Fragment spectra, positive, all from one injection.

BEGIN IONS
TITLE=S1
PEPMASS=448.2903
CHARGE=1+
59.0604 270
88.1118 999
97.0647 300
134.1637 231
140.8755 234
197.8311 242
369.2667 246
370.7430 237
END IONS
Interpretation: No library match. No formula scored well. By mass alone: 97.0647 C6H9O+, 88.1118 C5H14N+, 59.0604 C2H7N2+. Retention time: 4.7 min. Collision energy 30.

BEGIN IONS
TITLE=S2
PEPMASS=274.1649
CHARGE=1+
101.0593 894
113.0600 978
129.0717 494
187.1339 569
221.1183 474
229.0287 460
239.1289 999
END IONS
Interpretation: Composition C13H24NO5+; not identified further. This scan alone may not settle the call. Retention time: 4.7 min. Collision energy 30.

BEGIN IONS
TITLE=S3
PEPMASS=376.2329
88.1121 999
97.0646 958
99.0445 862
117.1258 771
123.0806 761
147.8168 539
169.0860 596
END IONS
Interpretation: Tentative composition C18H34NO7+. This scan alone may not settle the call. Estimated probability 0.85. Retention time: 4.7 min. Collision energy 30.
Fragment ions: m/z 169.0860 C9H13O3+; m/z 123.0806 C8H11O+; m/z 99.0445 C5H7O2+; m/z 97.0646 C6H9O+; m/z 88.1121 C5H14N+

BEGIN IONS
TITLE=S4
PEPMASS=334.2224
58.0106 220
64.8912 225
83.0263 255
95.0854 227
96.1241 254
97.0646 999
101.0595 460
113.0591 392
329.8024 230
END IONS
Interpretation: Composition C16H32NO6+; not identified further. This scan alone may not settle the call. Estimated probability 0.93. The spectrum may be mixed. Retention time: 4.7 min. Collision energy 30.
Fragment ions: m/z 113.0591 C6H9O2+; m/z 101.0595 C5H9O2+; m/z 97.0646 C6H9O+; m/z 95.0854 C7H11+

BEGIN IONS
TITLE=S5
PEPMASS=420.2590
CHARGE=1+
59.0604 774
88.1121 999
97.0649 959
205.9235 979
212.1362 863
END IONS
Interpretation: Tentative composition C20H38NO8+. This scan alone may not settle the call. Much of the strong signal is not assigned to this ion. Retention time: 4.7 min. Collision energy 30.

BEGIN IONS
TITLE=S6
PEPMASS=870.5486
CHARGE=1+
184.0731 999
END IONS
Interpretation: Tentative composition C46H81NO12P+. Estimated probability 0.82. Retention time: 4.7 min. Collision energy 30.
Candidates for C46H81NO12P [M+H]+, with the chance of each: CCCCCC(O)C=CC1C(=O)CC(O)C1CCCCCCC(=O)OCC(COP(=O)(O)OCC[N+](C)(C)C)OC(=O)CCCCCCCCc1oc(CCC)c(C)c1C: 0.06; CCCCCC(O)C=CC1C(=O)CC(O)C1CCCCCCC(=O)OC(COC(=O)CCCCCCCCc1oc(CCC)c(C)c1C)COP(=O)(O)OCC[N+](C)(C)C: 0.06; something else: 0.88
Fragment ions: m/z 184.0731 C5H15NO4P+

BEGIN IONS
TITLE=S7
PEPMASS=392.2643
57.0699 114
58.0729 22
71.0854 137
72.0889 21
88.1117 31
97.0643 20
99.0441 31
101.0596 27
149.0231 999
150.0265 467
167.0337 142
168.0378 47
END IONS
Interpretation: Tentative composition C19H38NO7+. This ion alone may not settle the call. Estimated probability 0.75. The spectrum may be mixed. Retention time: 4.7 min. Collision energy 30.
Fragment ions: m/z 167.0337 C8H7O4+; m/z 149.0231 C8H5O3+; m/z 71.0854 C5H11+; m/z 57.0699 C4H9+

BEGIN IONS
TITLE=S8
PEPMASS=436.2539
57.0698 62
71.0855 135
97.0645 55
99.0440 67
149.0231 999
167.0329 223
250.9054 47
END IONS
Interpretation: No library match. No formula scored well. By mass alone: 99.0440 C5H7O2+, 97.0645 C6H9O+, 71.0855 C5H11+, 57.0698 C4H9+. The spectrum may be mixed. Retention time: 4.7 min. Collision energy 30.

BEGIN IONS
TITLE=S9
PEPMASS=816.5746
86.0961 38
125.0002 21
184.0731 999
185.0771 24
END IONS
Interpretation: Tentative composition C44H83NO10P+. Likely class: Glycerophospholipids. Estimated probability 0.81. Retention time: 4.7 min. Collision energy 30.
Fragment ions: m/z 184.0731 C5H15NO4P+

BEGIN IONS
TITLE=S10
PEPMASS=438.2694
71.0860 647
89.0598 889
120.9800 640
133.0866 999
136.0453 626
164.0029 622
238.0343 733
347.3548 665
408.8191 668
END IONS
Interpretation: Tentative composition C20H40NO9+. This spectrum alone may not be enough to confirm it. The spectrum may be mixed. Retention time: 4.7 min. Collision energy 30.

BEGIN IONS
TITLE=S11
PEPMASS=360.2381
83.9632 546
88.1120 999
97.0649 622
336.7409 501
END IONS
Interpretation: Tentative composition C18H34NO6+. This scan alone may not settle the call. Estimated probability 0.88. The spectrum may be mixed. Retention time: 4.7 min. Collision energy 30.
Fragment ions: m/z 97.0649 C6H9O+; m/z 88.1120 C5H14N+

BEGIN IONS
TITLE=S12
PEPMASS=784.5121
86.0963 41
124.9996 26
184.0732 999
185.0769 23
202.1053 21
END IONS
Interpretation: Tentatively the lipid PC 34:5;O2 (C42H74NO10P, [M+H]+). Estimated probability 0.62. Retention time: 4.7 min. Collision energy 30.
Fragment ions: m/z 184.0732 C5H15NO4P+; m/z 86.0963 C5H12N+

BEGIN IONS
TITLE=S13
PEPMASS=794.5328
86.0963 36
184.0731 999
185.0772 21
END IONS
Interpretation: Likely the lipid PC 36:6;O (C44H76NO9P, [M+H]+). Estimated probability 0.87. Retention time: 4.7 min. Collision energy 30.
Fragment ions: m/z 184.0731 C5H15NO4P+

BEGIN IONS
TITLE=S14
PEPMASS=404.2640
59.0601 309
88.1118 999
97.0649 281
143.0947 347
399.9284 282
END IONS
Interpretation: Tentative composition C20H38NO7+. This scan alone may not settle the call. Estimated probability 0.88. Retention time: 4.7 min. Collision energy 30.
Fragment ions: m/z 97.0649 C6H9O+; m/z 88.1118 C5H14N+

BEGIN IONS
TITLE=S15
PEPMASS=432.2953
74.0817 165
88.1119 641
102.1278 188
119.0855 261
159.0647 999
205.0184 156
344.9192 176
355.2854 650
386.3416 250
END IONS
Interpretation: Tentative composition C22H42NO7+. This scan alone may not settle the call. Estimated probability 0.84. The spectrum may be mixed. Retention time: 4.7 min. Collision energy 30.
Fragment ions: m/z 159.0647 C7H11O4+; m/z 119.0855 C9H11+; m/z 102.1278 C6H16N+; m/z 88.1119 C5H14N+

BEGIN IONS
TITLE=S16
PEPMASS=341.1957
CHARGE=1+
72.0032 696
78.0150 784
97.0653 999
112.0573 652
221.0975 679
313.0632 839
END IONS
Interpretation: Tentative composition C18H29O6+. This ion alone may not settle the call. Much of the strong signal is not assigned to this ion. The spectrum may be mixed. Retention time: 4.7 min. Collision energy 30.

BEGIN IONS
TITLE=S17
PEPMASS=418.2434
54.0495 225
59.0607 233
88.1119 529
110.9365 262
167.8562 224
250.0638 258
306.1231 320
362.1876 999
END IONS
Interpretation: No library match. No formula scored well. By mass alone: 88.1119 C5H14N+, 59.0607 C2H7N2+. Retention time: 4.7 min. Collision energy 30.

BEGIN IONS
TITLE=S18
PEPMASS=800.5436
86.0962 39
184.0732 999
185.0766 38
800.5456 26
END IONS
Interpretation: Ion C43H79NO10P+, likely [M+H]+ of C43H78NO10P; structure open. Likely class: Glycerophospholipids. Estimated probability 0.78. Retention time: 4.7 min. Collision energy 30.
Fragment ions: m/z 800.5456 precursor; m/z 184.0732 C5H15NO4P+

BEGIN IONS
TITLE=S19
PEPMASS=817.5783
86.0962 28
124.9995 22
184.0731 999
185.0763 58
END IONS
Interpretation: Tentatively the lipid PC 36:3;O2 (C44H82NO10P, [M+H]+). The selected precursor is its M+1 isotope peak. Estimated probability 0.64. Retention time: 4.8 min. Collision energy 30.

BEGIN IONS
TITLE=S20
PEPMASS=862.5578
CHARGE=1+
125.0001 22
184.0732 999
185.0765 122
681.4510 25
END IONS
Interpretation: Tentative composition C48H81NO10P+. Likely class: Glycerophospholipids. Estimated probability 0.82. Retention time: 4.7 min. Collision energy 30.
Candidates for C48H80NO10P [M+H]+, with the chance of each: CCCCCC=CCC=CCC=CC=CC(=O)CCCC(=O)OC(COC(=O)CCCCCCCCc1oc(CCCCC)c(C)c1C)COP(=O)([O-])OCC[N+](C)(C)C: 0.04; CCCCCC=CCC=CCC=CC=CC(=O)CCCC(=O)OC(COC(=O)CCCCCCCCCCc1oc(CCC)c(C)c1C)COP(=O)([O-])OCC[N+](C)(C)C: 0.04; CCC=CC(O)CC=CC=CCC=CCC=CCCCC(=O)OC(COC(=O)CCCCCCCCc1oc(CCCCC)c(C)c1C)COP(=O)([O-])OCC[N+](C)(C)C: 0.03; CCCCCC=CCC=CCC=CC=CC(=O)CCCC(=O)OCC(COP(=O)([O-])OCC[N+](C)(C)C)OC(=O)CCCCCCCCc1oc(CCCCC)c(C)c1C: 0.03; something else: 0.86
Fragment ions: m/z 184.0732 C5H15NO4P+

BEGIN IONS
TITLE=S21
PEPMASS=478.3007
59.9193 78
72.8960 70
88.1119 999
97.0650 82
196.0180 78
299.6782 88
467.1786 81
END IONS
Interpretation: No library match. Formula candidates: C23H44NO9+, score 0.59. By mass alone: 97.0650 C6H9O+, 88.1119 C5H14N+. The spectrum may be mixed. Retention time: 4.7 min. Collision energy 30.

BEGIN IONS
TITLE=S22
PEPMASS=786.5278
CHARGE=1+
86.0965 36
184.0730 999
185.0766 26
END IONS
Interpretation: Tentative composition C42H77NO10P+. Likely class: Glycerophospholipids. Estimated probability 0.79. Retention time: 4.7 min. Collision energy 30.
Fragment ions: m/z 184.0730 C5H15NO4P+

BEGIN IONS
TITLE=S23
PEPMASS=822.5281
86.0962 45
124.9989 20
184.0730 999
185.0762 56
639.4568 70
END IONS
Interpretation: Tentative composition C45H77NO10P+. The spectrum may be mixed. Retention time: 4.7 min. Collision energy 30.
Fragment ions: m/z 639.4568 C33H68O9P+; m/z 184.0730 C5H15NO4P+; m/z 86.0962 C5H12N+

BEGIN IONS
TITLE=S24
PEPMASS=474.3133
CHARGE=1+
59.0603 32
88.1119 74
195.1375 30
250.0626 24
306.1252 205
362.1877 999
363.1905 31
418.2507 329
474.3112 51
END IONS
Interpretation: Tentative composition C28H45NO3P+. This scan alone may not settle the call. Estimated probability 0.71. Retention time: 4.7 min. Collision energy 30.
Candidates for C28H44NO3P [M+H]+, with the chance of each: CC(C)(C)c1ccc(OP(N)(=O)Oc2ccc(C(C)(C)C)cc2C(C)(C)C)c(C(C)(C)C)c1 (in silico): 0.11; something else: 0.89
Fragment ions: m/z 474.3112 precursor; m/z 418.2507 C24H37NO3P+ (C4H8 lost); m/z 362.1877 C20H29NO3P+; m/z 306.1252 C16H21NO3P+; m/z 88.1119 C5H14N+

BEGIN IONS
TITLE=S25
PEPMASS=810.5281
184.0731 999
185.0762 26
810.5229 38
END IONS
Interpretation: Ion C44H77NO10P+, likely [M+H]+ of C44H76NO10P; structure open. Likely class: Glycerophospholipids. Estimated probability 0.89. Retention time: 4.7 min. Collision energy 30.
Candidates, with the chance of each: CCCCCCCCCCCCCCCC(=O)OCC(COP(=O)([O-])OCC[N+](C)(C)C)OC(=O)CCCC=CCC1C=CC(=O)C1=CC1OC1CCCCC as [M+H]+: 0.04; CCCCCC=CC=CC(=O)CCCCCCCC(=O)OC(COC(=O)CCCCCCCCc1oc(CCC)c(C)c1C)COP(=O)(O)OCC[N+](C)(C)C as [M+H]+: 0.03; CCC=CCC(O)C=CC=CCCCCCCCC(=O)OC(COC(=O)CCCCCCCCc1oc(CCC)c(C)c1C)COP(=O)(O)OCC[N+](C)(C)C as [M+H]+: 0.03; CCC=CCC(O)C=CC=CCCCCCCCC(=O)OCC(COP(=O)(O)OCC[N+](C)(C)C)OC(=O)CCCCCCCCc1oc(CCC)c(C)c1C as [M+H]+: 0.03; something else: 0.87
Fragment ions: m/z 810.5229 precursor; m/z 184.0731 C5H15NO4P+

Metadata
Species: Caenorhabditis elegans
MS platform: Thermo Orbitrap ID-X Tribrid
Time: day 1 adult
Method: positive mode lipidomics, C18
Medium: NGM plates with OP50, 51 mM NaCl
Genotype: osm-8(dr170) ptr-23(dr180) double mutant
Material: whole worms (day 1 adults)
Sample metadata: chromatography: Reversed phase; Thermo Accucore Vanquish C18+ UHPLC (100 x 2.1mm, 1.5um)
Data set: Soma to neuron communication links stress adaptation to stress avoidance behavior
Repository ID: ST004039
